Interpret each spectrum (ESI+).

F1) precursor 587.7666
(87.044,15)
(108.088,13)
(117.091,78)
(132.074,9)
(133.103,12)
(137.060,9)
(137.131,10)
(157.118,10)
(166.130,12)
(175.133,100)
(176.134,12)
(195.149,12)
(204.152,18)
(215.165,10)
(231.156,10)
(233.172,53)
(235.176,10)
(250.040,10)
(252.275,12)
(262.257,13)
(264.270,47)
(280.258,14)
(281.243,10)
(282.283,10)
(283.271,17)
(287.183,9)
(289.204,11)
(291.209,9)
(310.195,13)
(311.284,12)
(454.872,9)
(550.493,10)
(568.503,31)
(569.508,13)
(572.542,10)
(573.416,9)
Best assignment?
Fragments with one fitting formula: 87.044 C4H7O2+. RT = 9.2 min

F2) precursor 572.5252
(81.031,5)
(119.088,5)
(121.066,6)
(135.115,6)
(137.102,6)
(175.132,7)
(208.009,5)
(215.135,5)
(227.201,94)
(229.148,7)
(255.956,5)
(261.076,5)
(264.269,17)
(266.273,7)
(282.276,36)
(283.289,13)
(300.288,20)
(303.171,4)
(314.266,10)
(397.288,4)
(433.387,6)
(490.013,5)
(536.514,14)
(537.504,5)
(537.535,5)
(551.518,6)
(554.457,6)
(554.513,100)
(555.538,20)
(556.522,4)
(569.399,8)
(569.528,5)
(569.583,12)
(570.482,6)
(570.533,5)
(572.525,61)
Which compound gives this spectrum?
C34H70NO5+; most likely C34H69NO5 as [M+H]+. No structure assigned. RT = 9.2 min.
Peak assignments: 121.066 C8H9O+ | 227.201 C14H27O2+ | 264.269 C18H34N+ | 554.513 C34H68NO4+ (loss of H2O) | 572.525 C34H70NO5+ (precursor)

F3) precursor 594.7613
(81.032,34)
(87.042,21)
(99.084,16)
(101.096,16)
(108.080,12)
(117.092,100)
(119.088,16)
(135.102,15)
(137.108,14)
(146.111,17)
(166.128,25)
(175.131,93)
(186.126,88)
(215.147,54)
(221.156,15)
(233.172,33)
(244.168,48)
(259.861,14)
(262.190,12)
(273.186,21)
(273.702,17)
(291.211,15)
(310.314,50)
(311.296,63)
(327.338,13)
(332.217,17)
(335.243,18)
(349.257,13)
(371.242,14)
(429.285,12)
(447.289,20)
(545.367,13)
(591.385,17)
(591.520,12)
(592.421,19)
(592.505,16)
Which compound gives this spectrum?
Fragments with one fitting formula: 135.102 C6H15O3+, 108.080 C7H10N+, 101.096 C6H13O+. RT = 9.2 min

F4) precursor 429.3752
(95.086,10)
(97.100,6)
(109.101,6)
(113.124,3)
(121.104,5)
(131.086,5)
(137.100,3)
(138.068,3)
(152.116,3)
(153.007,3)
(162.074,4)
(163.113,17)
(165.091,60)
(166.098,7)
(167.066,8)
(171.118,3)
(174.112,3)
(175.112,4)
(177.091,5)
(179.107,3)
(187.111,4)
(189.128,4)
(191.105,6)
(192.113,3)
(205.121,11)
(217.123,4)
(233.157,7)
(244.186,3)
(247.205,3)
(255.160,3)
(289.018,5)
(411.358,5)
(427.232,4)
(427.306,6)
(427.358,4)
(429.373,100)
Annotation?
Ion formula C29H49O2+; adduct and structure open. This scan alone may not settle the call. RT = 9.3 min.
Peak assignments: 95.086 C7H11+ | 109.101 C8H13+ | 131.086 C10H11+ | 165.091 C10H13O2+ | 166.098 C10H14O2+• | 175.112 C12H15O+ | 177.091 C11H13O2+ | 179.107 C11H15O2+ | 189.128 C13H17O+ | 217.123 C14H17O2+ | 429.373 C29H49O2+ (precursor)

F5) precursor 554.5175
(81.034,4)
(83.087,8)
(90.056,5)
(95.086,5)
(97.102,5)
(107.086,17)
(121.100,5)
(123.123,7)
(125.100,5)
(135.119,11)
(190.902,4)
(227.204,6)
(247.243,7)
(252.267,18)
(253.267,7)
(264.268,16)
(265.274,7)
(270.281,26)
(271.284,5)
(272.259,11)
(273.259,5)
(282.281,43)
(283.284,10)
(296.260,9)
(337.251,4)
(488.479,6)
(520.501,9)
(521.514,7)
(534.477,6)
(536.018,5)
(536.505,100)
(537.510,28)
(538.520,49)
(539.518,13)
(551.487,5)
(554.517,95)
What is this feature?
Ion formula C34H68NO4+; adduct and structure open. This scan alone may not settle the call. RT = 9.3 min

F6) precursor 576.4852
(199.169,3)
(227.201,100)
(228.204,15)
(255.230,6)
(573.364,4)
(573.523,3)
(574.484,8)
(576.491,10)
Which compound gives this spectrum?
Best ion formula, uncertain: C32H66NO7+. Another ion of the same compound would help confirm this. RT = 9.2 min.
Peak assignments: 227.201 C14H27O2+

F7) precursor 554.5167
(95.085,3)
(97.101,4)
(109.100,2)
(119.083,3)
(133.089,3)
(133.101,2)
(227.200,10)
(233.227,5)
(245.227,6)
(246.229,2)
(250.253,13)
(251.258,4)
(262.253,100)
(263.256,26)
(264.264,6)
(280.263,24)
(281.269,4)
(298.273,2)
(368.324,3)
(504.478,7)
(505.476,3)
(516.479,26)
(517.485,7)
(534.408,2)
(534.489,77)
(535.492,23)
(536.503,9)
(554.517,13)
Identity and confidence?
Ion formula C34H68NO4+; adduct and structure open. This scan alone may not settle the call. RT = 9.2 min

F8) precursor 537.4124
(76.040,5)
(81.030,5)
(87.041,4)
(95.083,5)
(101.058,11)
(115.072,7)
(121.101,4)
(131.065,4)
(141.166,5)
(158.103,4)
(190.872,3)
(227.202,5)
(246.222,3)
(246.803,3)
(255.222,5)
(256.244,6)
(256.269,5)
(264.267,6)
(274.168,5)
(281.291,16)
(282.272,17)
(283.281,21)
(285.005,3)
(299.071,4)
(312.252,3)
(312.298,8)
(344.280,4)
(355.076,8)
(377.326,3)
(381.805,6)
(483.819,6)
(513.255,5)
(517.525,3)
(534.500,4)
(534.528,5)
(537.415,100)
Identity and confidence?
Best ion formula, uncertain: C30H58NaO6+. Another ion of the same compound would help confirm this. RT = 9.3 min

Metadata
Species: Homo sapiens
MS platform: maXis
Study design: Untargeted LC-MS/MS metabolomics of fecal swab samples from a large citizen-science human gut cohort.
Clinical group: unhealthy (not otherwise specified)
Material: feces
Extract: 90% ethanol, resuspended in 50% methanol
Project: AmericanGut3K dataset
Tags: Fecal
